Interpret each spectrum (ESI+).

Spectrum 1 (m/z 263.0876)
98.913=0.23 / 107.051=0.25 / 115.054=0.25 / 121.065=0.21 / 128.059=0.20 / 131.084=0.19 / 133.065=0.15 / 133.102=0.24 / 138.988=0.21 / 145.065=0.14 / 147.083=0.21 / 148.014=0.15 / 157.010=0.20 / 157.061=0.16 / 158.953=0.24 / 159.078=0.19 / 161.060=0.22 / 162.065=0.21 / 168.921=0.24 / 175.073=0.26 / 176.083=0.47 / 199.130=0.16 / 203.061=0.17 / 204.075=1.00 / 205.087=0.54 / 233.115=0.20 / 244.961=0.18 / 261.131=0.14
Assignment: Tentative composition C14H15O5+. This scan alone may not settle the call. Some main peaks are unassigned, so the spectrum may be mixed. It comes off at 4.4 min.

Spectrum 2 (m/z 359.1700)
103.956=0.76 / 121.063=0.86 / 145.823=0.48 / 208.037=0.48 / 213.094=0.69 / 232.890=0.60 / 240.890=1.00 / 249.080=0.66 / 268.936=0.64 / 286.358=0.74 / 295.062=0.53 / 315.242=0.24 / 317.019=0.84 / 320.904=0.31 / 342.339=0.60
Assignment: Composition C21H24N2NaO2+; not identified further. Another ion of the same compound would help confirm this. It comes off at 4.1 min.

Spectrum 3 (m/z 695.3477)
137.003=0.04 / 138.993=0.04 / 216.199=0.06 / 254.852=0.06 / 262.109=0.06 C14H16NO4+ / 281.122=0.04 C10H18N4NaO4+ / 310.981=0.06 / 313.140=0.05 / 314.095=0.05 / 314.698=0.05 / 318.203=0.07 C17H29NNaO3+ / 325.940=0.05 / 335.761=0.04 / 341.239=0.05 C16H34N2NaO4+ / 357.958=0.05 / 358.757=0.07 / 359.175=1.00 / 360.070=0.04 / 360.171=0.28 / 360.966=0.04 / 361.166=0.13 / 361.298=0.06 / 361.836=0.04 / 471.824=0.08 / 491.096=0.06 / 520.115=0.06 / 548.353=0.07 / 557.461=0.06
Assignment: Likely CCC(C(=O)N1CC2CC(C1)c1cccc(=O)n1C2)c1ccccc1 (C21H24N2O2, [2M+Na]+). Another ion of the same compound would help confirm this. It comes off at 4.1 min.

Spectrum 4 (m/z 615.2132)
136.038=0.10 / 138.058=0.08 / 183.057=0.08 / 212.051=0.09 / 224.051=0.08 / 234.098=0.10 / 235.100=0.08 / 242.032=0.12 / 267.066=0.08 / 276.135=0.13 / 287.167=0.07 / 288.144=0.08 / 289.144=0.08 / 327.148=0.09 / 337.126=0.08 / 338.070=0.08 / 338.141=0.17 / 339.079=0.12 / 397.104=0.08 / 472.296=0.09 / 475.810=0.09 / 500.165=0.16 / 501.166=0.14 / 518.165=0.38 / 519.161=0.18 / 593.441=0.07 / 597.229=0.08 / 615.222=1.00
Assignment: Formula candidates: C25H35N4O14+ (83% of fragment height). It comes off at 5.3 min.

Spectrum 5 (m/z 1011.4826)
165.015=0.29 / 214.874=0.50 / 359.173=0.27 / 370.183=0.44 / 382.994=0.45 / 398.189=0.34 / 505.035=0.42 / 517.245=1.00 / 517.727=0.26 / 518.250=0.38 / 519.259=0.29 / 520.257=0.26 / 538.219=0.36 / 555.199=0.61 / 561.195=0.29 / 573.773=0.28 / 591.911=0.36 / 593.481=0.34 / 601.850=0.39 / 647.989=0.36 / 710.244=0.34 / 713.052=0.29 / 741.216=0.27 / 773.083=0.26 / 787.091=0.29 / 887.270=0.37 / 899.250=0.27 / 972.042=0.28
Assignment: Tentative composition C54H68N8NaO10+. This scan alone may not settle the call. It comes off at 5.0 min.

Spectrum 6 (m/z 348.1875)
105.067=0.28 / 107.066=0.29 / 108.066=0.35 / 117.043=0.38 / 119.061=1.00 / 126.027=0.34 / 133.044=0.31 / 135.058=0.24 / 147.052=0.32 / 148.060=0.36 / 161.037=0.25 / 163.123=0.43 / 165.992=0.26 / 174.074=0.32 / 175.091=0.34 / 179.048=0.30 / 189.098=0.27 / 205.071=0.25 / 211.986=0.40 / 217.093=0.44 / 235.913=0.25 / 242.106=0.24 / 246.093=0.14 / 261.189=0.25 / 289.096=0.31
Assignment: Tentative composition C18H26N3O4+. This scan alone may not settle the call. Some main peaks are unassigned, so the spectrum may be mixed. It comes off at 4.5 min.

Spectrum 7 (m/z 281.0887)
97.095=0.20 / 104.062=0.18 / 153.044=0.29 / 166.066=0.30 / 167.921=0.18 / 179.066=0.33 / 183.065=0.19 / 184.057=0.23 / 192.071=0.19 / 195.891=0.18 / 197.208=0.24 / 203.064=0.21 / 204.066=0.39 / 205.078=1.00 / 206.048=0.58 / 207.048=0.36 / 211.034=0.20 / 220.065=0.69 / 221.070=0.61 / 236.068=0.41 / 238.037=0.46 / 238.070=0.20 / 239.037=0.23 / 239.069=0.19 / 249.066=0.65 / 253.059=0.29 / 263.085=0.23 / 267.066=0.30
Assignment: Neutral losses: C2H4 to 253.059, CH3NO to 236.068, C2H4O2 to 221.070. It comes off at 4.8 min.

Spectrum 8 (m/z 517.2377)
139.825=0.04 / 147.056=0.07 C8H7N2O+ / 188.069=0.46 / 191.115=0.04 / 213.101=0.10 / 217.097=0.11 / 238.023=0.04 / 256.103=0.05 / 257.018=0.04 / 257.090=0.13 / 274.187=0.04 C14H25N3NaO+ / 302.186=0.09 / 303.193=0.04 / 315.136=0.06 / 324.170=1.00 / 325.173=0.22 / 326.178=0.05 / 326.821=0.04 / 327.132=0.15 / 352.168=0.10 / 353.170=0.05 / 370.173=0.63 / 371.183=0.14 / 373.186=0.05 / 489.211=0.07 C25H30N4NaO5+ loss of C2H4 / 492.130=0.09 / 508.247=0.04 / 517.242=0.59 C27H34N4NaO5+ precursor
Assignment: Likely CCC(C)C(NC(=O)N1c2ccccc2NC(=O)C1C(C)C)C(=O)NC(Cc1ccccc1)C(=O)O or a close isomer (C27H34N4O5, [M+Na]+). It comes off at 4.9 min.
Chance of each structure for C27H34N4O5 [M+Na]+: CCC(C)C(NC(=O)N1c2ccccc2NC(=O)C1C(C)C)C(=O)NC(Cc1ccccc1)C(=O)O, p=0.09; CC(C)CC(NC(=O)N1c2ccccc2NC(=O)C1C(C)C)C(=O)NC(Cc1ccccc1)C(=O)O, p=0.07; other, p=0.84

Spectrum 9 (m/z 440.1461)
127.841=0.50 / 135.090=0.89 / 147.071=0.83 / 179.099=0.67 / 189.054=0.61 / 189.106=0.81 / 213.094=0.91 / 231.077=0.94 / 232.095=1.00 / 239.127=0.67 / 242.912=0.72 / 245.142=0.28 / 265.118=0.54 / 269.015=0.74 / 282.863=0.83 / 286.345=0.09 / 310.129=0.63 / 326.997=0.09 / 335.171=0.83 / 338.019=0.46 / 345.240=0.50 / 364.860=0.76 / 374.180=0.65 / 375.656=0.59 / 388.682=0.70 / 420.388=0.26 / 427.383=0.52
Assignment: Composition C25H23NNaO5+; not identified further. Another ion of the same compound would help confirm this. Some main peaks are unassigned, so the spectrum may be mixed. It comes off at 4.1 min.

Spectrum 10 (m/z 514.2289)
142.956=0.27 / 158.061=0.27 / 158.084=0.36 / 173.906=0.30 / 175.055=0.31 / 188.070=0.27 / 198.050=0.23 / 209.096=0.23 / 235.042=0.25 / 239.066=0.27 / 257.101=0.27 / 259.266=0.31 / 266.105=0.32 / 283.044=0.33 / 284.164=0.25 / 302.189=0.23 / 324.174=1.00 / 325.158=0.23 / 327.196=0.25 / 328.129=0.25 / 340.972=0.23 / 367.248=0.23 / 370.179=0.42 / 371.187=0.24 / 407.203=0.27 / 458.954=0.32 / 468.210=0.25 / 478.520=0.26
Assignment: Formula candidates: C24H36NO11+ (76% of fragment height). It comes off at 5.0 min.

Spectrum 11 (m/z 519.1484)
131.066=0.26 / 132.084=0.24 / 141.837=0.35 / 142.074=0.29 / 146.062=0.41 C9H8NO+ / 173.950=0.31 / 175.149=0.27 / 181.080=0.90 / 181.102=0.24 C14H13+ / 182.050=0.43 / 197.039=0.24 / 208.072=0.26 C12H11NNaO+ / 210.061=0.55 / 215.051=0.24 / 238.099=0.32 / 265.087=0.36 / 332.854=0.25 / 333.072=1.00 / 333.294=0.27 / 334.082=0.41 C21H13NNaO2+ / 351.085=0.29 / 417.000=0.26 / 426.107=0.24 / 427.231=0.27 / 444.101=0.25 / 451.168=0.34 / 496.479=0.25 / 517.235=0.26
Assignment: [M+Na]+ of C29H24N2O6; best candidate, uncertain: EiM07-19711, CC(Oc1ccc2c(-c3ccccc3)cc(=O)oc2c1)C(=O)NC(Cc1c[nH]c2ccccc12)C(=O)O. Another ion of the same compound would help confirm this. It comes off at 5.2 min.

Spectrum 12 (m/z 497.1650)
118.066=0.63 C8H8N+ / 130.063=1.00 / 132.079=0.46 C9H10N+ / 142.065=0.36 C10H8N+ / 144.081=0.80 C10H10N+ / 146.063=0.38 / 154.063=0.39 / 157.082=0.42 / 158.087=0.46 / 159.092=0.29 C10H11N2+ / 161.033=0.30 / 168.076=0.33 / 170.061=0.38 C11H8NO+ / 170.087=0.41 / 172.107=0.37 / 185.120=0.45 / 188.073=0.69 C11H10NO2+ / 196.105=0.40 / 197.054=0.34 / 198.095=0.51 / 214.114=0.35 / 221.066=0.31 / 233.163=0.34 / 239.069=0.37 / 265.084=0.61 / 265.138=0.31 / 292.089=0.41 / 451.182=0.63
Assignment: [M+H]+ of C29H24N2O6; best candidate, uncertain: EiM07-19711, CC(Oc1ccc2c(-c3ccccc3)cc(=O)oc2c1)C(=O)NC(Cc1c[nH]c2ccccc12)C(=O)O. It comes off at 5.3 min.
Chance of each structure for C29H24N2O6 [M+H]+: EiM07-19711, CC(Oc1ccc2c(-c3ccccc3)cc(=O)oc2c1)C(=O)NC(Cc1c[nH]c2ccccc12)C(=O)O, p=0.52; other, p=0.48

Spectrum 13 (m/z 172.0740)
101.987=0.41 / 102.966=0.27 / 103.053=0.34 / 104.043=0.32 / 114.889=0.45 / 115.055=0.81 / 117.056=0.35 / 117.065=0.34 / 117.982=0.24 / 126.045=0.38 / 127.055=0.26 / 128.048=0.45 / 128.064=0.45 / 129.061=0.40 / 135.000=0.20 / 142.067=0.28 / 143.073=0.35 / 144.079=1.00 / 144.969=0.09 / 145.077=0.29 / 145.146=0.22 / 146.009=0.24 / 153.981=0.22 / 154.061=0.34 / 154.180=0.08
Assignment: Tentative composition C11H10NO+. It comes off at 4.5 min.

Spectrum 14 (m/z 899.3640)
131.080=0.39 C5H11N2O2+ / 143.084=0.32 C6H11N2O2+ / 146.042=0.37 / 158.973=0.34 / 160.112=0.32 C11H14N+ / 187.102=0.70 / 202.125=0.31 C13H16NO+ / 205.068=0.39 / 206.116=0.41 / 217.086=0.40 C13H13O3+ / 241.042=0.31 / 245.091=0.52 / 246.131=0.37 C18H16N+ / 250.084=0.33 / 261.038=0.33 / 274.108=0.32 C15H16NO4+ / 404.179=0.86 C14H30NO12+ / 405.185=0.51 / 449.325=0.39 / 450.189=1.00 / 451.199=0.72 / 452.188=0.51 / 494.127=0.39 / 494.166=0.32 / 495.149=0.38 / 546.120=0.36 C32H20NO8+ / 574.102=0.33 C29H20NO12+ / 692.124=0.33
Assignment: Tentative composition C52H55N2O12+. Another ion of the same compound would help confirm this. It comes off at 5.1 min.

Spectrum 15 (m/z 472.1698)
135.088=0.28 / 158.111=0.43 / 160.110=0.28 C9H15NNa+ / 180.203=0.30 / 187.106=0.33 / 188.073=0.36 C11H10NO2+ / 197.037=0.35 / 198.024=0.40 / 203.126=0.43 C10H19O4+ / 217.091=0.27 / 229.099=0.26 / 240.236=0.39 / 268.082=0.30 / 270.014=0.34 / 270.109=0.26 C14H17NNaO3+ / 273.048=0.27 / 286.049=0.28 / 287.096=0.32 / 289.039=0.38 / 304.077=0.39 C13H15NNaO6+ / 322.117=0.40 / 351.093=0.30 / 360.871=0.25 / 384.901=0.30 / 406.195=0.28 / 418.122=0.26 / 426.470=0.46 / 472.168=1.00
Assignment: Composition C26H27NNaO6+; not identified further. Class: Piperidines. Another ion of the same compound would help confirm this. It comes off at 5.1 min.

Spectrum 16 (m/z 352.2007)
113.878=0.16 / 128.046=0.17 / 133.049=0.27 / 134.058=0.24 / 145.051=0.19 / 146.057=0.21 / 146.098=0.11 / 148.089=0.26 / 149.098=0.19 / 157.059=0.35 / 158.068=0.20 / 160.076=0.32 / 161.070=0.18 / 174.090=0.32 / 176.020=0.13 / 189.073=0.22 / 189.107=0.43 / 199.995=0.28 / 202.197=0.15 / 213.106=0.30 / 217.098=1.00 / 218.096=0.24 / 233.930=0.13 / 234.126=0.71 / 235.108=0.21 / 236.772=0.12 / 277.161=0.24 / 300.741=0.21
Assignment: Likely CC(C)c1ccc(NC(=O)N2CC3CC(C2)c2cccc(=O)n2C3)cc1 or a close isomer (C21H25N3O2, [M+H]+). Some main peaks are unassigned, so the spectrum may be mixed. It comes off at 4.1 min.

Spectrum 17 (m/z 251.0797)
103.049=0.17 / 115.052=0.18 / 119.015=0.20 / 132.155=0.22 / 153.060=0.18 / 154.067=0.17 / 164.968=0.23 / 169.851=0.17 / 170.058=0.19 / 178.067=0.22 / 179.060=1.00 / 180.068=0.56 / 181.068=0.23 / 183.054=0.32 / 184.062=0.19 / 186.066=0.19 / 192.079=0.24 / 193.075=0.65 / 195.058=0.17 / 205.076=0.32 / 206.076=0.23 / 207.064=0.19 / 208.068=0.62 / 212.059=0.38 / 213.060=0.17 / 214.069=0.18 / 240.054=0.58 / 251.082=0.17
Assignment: Tentative composition C15H11N2O2+. It comes off at 4.5 min.

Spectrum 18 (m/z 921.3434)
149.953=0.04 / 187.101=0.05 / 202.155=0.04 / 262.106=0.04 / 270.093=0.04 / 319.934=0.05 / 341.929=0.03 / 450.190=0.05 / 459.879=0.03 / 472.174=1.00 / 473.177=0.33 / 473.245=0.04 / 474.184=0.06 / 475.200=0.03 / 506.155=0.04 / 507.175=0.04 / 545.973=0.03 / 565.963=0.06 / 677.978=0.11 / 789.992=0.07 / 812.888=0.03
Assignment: Tentatively Cc1c(C)c2ccc(OCC(=O)N3CCC(C(=O)O)(c4ccccc4)CC3)c(C)c2oc1=O or a related isomer (C26H27NO6, [2M+Na]+). Another ion of the same compound would help confirm this. It comes off at 5.1 min.

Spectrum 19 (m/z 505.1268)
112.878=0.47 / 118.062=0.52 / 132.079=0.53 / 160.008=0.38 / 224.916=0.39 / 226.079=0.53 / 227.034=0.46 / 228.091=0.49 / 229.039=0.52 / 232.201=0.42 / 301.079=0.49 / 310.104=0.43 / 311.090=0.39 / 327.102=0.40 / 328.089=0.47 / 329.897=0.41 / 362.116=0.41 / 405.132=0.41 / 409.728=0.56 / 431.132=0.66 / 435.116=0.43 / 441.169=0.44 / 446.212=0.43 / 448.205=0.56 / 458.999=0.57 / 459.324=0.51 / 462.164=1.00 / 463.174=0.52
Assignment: Neutral losses: C2H2O3 to 431.132. It comes off at 4.0 min.

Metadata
Acquired on: maXis
Run type: standard
Material: natural product library compound MLS000863638
Method: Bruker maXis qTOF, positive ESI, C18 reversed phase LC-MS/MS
Study: NIH Natural Products Library
MassIVE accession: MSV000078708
